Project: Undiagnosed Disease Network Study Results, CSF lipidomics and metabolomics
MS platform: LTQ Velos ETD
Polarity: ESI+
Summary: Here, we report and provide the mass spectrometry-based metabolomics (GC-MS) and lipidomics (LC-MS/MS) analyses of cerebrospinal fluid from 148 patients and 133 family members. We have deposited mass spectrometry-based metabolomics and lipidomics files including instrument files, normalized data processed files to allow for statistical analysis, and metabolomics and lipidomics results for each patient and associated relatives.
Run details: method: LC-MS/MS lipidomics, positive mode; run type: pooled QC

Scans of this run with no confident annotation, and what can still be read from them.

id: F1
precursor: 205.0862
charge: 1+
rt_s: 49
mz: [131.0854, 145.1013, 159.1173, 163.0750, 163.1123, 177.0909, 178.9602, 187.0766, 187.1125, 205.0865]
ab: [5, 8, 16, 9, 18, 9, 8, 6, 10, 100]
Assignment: Best ion formula, uncertain: C12H13O3+. A better scan would help confirm this.

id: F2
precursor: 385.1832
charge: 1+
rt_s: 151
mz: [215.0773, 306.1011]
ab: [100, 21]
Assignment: Ranked ion formulas (unconfirmed): C17H30NaO8+ (54% of fragment height). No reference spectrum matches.

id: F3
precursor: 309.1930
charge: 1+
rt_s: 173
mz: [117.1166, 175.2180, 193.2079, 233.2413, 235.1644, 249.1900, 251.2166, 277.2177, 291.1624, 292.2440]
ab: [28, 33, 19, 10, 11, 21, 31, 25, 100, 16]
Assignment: Formula: undetermined. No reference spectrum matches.
